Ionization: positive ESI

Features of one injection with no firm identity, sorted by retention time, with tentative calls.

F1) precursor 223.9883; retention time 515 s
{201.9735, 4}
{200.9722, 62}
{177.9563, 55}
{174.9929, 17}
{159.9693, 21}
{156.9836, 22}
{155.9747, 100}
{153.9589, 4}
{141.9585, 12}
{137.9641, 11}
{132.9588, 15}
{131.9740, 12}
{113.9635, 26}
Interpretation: Likely inorganic or metal-containing ion.

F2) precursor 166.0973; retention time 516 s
{166.0974, 47} "precursor"
{148.0867, 26} "C8H10N3+ loss of H2O"
{125.0820, 9}
{125.0709, 12} "C6H9N2O+ loss of C2H3N"
{124.0869, 100} "C6H10N3+ loss of C2H2O"
{120.9810, 4}
{120.0808, 23}
{107.0604, 17} "C6H7N2+ loss of C2H5NO"
{102.9701, 12}
{84.9598, 59}
{83.0604, 21} "C4H7N2+ loss of C4H5NO"
Interpretation: C8H12N3O+; most likely C8H11N3O as [M+H]+. No structure assigned.
Structure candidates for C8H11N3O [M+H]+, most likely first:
  N-(2,4-diaminophenyl)acetamide, CC(=O)Nc1ccc(N)cc1N, p=8%
  CC(=O)Nc1cnc(C)nc1C (in silico), p=5%
  N-(2,5-dimethylpyrimidin-4-yl)acetamide, CC(=O)Nc1nc(C)ncc1C (in silico), p=3%
  none of these, p=84%

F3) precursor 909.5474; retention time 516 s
{673.5159, 8}
{377.9912, 6}
{307.7811, 6}
{305.9796, 53}
{283.0179, 100} "C6H13NaO9P+"
{206.2383, 5}
{203.0536, 6} "C6H12NaO6+"
{121.1626, 6}
{104.1071, 43}
{86.0966, 6}
{85.8634, 6}
{71.0856, 7} "C5H11+"
{57.0876, 5}
Interpretation: Ion formula probably C47H83NaO13P+. Another ion of the same compound would help confirm this.

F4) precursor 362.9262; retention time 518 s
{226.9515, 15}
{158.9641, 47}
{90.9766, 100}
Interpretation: Probably not a sample metabolite as such: salt cluster ion, C5H5O10Na6+.

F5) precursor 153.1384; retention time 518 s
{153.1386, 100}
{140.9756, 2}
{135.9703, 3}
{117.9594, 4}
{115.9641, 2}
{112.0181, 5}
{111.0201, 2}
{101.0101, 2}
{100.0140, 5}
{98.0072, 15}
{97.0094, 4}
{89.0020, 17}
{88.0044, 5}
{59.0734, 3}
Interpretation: Ion formula probably C9H17N2+. A better scan would help confirm this.

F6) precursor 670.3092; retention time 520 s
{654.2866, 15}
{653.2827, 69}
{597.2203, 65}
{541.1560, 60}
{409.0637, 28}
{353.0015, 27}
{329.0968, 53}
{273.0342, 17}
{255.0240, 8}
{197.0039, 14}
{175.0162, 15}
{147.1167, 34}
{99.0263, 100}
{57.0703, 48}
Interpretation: Neutral losses: NH3 to 653.2827. By mass alone: 147.1167 C11H15+, 57.0703 C4H9+.

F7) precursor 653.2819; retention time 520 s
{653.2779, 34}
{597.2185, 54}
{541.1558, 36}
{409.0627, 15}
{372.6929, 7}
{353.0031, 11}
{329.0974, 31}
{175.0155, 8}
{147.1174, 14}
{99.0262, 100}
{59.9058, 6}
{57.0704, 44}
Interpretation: Neutral losses: C4H8 to 597.2185. By mass alone: 147.1174 C11H15+, 57.0704 C4H9+.

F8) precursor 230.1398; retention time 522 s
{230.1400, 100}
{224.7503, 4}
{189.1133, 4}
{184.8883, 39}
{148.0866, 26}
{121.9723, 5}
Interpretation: Composition C12H16N5+; not identified further. A better scan would help confirm this.

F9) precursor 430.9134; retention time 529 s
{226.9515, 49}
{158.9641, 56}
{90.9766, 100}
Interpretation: Probably not a sample metabolite as such: salt cluster ion, C6H6O12Na7+.

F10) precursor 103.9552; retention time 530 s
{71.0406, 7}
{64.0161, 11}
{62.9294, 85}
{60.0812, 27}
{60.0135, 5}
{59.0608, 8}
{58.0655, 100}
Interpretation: Unknown.

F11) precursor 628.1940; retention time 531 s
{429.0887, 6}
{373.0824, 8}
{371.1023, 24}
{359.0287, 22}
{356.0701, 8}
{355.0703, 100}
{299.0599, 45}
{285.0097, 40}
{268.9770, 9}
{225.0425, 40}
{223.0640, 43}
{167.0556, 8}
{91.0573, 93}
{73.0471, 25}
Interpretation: Likely siloxane background ion.

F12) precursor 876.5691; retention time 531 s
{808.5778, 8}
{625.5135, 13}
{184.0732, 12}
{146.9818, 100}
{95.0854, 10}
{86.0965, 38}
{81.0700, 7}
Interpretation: By mass alone: 95.0854 C7H11+, 86.0965 C5H12N+, 81.0700 C6H9+.

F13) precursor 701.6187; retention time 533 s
{665.5977, 24} "C44H77N2O2+ loss of 2 H2O"
{402.3560, 8}
{401.3517, 74} "C26H45N2O+"
{385.3313, 14}
{384.3267, 100} "C26H42NO+"
{355.2994, 9} "C25H39O+"
{172.1040, 5}
{145.1016, 16} "C11H13+"
{143.0856, 5} "C11H11+"
{131.0856, 44} "C10H11+"
{122.0966, 5} "C8H12N+"
{117.0701, 35} "C9H9+"
{105.0698, 55} "C8H9+"
{91.9294, 4}
Interpretation: Ion formula probably C44H81N2O4+. Likely class: Fatty Acyls.
Structure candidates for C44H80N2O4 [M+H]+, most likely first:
  CCCCCCC(O)CCCCCCCCCCC(=O)NCc1cccc(CNC(=O)CCCCCCCCCCC(O)CCCCCC)c1, p=53%
  none of these, p=47%

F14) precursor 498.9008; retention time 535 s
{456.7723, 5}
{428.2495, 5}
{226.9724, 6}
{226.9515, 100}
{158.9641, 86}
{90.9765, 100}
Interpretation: Probably not a sample metabolite as such: salt cluster ion, C7H3O10F6Na6+.

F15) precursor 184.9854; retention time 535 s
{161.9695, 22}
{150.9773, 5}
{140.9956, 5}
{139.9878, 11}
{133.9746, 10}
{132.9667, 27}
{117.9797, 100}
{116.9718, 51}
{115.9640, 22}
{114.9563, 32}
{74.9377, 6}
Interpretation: Likely inorganic or metal-containing ion.

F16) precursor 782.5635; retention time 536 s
{605.1622, 5}
{599.4990, 10} "C37H68NaO4+ loss of C5H14NO4P"
{467.5043, 5}
{245.1508, 5} "C14H22NaO2+"
{184.0734, 51}
{170.8381, 5}
{146.9817, 100} "C2H5NaO4P+"
{109.1009, 5} "C8H13+"
{86.0965, 39} "C5H12N+"
{85.1010, 6} "C6H13+"
{83.0852, 5} "C6H11+"
{81.0698, 5} "C6H9+"
{71.0856, 4} "C5H11+"
{57.0704, 5} "C4H9+"
Interpretation: C42H82NNaO8P+; most likely C42H82NO8P as [M+Na]+. No structure assigned. Likely class: Glycerophospholipids.

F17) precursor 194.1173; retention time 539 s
{194.1175, 100} "precursor"
{136.0476, 2}
{135.0440, 54} "C8H7O2+ loss of C3H9N"
{58.0656, 16} "C3H8N+ loss of C8H8O2"
Interpretation: [M]+ of C11H16NO2; best candidate, uncertain: (4-carboxyphenyl)methyl-trimethylazanium, C[N+](C)(C)Cc1ccc(C(=O)O)cc1.
Structure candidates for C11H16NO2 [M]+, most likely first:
  (4-carboxyphenyl)methyl-trimethylazanium, C[N+](C)(C)Cc1ccc(C(=O)O)cc1, p=58%
  (3-carboxyphenyl)methyl-trimethylazanium, C[N+](C)(C)Cc1cccc(C(=O)O)c1, p=6%
  none of these, p=36%

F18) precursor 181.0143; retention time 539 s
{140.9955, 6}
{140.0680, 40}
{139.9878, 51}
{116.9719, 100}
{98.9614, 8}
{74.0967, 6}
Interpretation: Likely inorganic or metal-containing ion.

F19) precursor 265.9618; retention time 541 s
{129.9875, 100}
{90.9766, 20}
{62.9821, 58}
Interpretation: Likely inorganic or metal-containing ion.

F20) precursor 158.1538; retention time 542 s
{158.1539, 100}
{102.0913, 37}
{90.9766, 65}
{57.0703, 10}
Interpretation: C9H20NO+; most likely C9H19NO as [M+H]+. No structure assigned.

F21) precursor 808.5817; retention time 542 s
{749.5046, 5}
{626.5192, 5}
{625.5183, 15}
{603.5346, 7}
{184.0736, 4}
{146.9817, 100} "C2H5NaO4P+"
{95.0855, 7} "C7H11+"
{86.0965, 46} "C5H12N+"
{81.0700, 7} "C6H9+"
{71.0732, 4}
{57.0704, 4} "C4H9+"
Interpretation: C44H84NNaO8P+; most likely C44H84NO8P as [M+Na]+. No structure assigned. Likely class: Glycerophospholipids.

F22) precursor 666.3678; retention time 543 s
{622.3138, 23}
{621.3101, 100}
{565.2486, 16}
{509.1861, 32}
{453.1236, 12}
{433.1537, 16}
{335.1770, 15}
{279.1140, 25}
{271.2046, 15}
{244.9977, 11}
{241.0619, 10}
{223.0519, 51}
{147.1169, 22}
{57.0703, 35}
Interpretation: Neutral losses: C2H7N to 621.3101. By mass alone: 147.1169 C11H15+, 57.0703 C4H9+. Formula candidates: C35H58NO7P2+ (91% of fragment height).

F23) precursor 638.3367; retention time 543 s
{621.3104, 30} "C33H51O7P2+ loss of NH3"
{565.2477, 18} "C29H43O7P2+ loss of C4H11N"
{509.1849, 60} "C25H35O7P2+ loss of C8H19N"
{453.1225, 27} "C21H27O7P2+ loss of C12H27N"
{397.0604, 9} "C17H19O7P2+"
{335.1764, 23} "C19H28O3P+"
{279.1140, 46} "C15H20O3P+"
{271.2051, 30} "C19H27O+"
{241.0621, 15} "C11H14O4P+"
{223.0519, 100} "C11H12O3P+"
{215.1430, 19} "C15H19O+"
{159.0803, 13} "C11H11O+"
{147.1167, 9} "C11H15+"
{57.0703, 38} "C4H9+"
Interpretation: [M+NH4]+ of C33H50O7P2; best candidate, uncertain: CC(C)(C)c1ccc(OP2OCC3(CO2)COP(=O)(Oc2ccc(C(C)(C)C)cc2C(C)(C)C)OC3)c(C(C)(C)C)c1.
Structure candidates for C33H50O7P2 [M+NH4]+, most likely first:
  CC(C)(C)c1ccc(OP2OCC3(CO2)COP(=O)(Oc2ccc(C(C)(C)C)cc2C(C)(C)C)OC3)c(C(C)(C)C)c1, p=55%
  none of these, p=45%

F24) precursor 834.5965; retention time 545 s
{652.6039, 7} "C44H78NO2+ loss of C2H8NaO6P"
{651.5244, 15}
{184.0734, 18}
{146.9818, 100} "C2H5NaO4P+"
{95.0855, 8} "C7H11+"
{86.0965, 64} "C5H12N+"
Interpretation: C46H86NNaO8P+; most likely C46H86NO8P as [M+Na]+. No structure assigned. Likely class: Glycerophospholipids.

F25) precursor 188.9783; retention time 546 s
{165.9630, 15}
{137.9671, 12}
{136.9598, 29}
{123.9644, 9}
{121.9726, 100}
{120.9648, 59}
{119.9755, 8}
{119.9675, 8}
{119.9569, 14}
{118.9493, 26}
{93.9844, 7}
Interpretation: Likely inorganic or metal-containing ion.

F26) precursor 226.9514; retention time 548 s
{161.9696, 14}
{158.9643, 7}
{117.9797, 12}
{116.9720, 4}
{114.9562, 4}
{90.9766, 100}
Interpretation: Likely inorganic or metal-containing ion.

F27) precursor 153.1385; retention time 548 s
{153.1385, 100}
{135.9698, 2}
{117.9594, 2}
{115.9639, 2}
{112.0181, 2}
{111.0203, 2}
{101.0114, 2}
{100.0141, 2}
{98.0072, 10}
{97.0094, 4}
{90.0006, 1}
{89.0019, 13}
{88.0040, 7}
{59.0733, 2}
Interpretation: Ion formula probably C9H17N2+. Another ion of the same compound would help confirm this.

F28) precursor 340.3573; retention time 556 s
{340.3571, 100} "precursor"
{295.8000, 3}
{282.7152, 4}
{260.1953, 3}
{184.8898, 4}
{88.0757, 19} "C4H10NO+"
{68.0951, 3}
{57.0701, 3} "C4H9+"
{52.9844, 2}
Interpretation: Ion formula probably C22H46NO+.
Structure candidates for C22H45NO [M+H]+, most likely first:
  Docosanamide, CCCCCCCCCCCCCCCCCCCCCC(N)=O, p=30%
  4-octadecylmorpholine, CCCCCCCCCCCCCCCCCCN1CCOCC1, p=5%
  none of these, p=65%

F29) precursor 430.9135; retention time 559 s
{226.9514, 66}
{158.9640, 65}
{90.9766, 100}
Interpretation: Probably not a sample metabolite as such: salt cluster ion, C6H6O12Na7+.
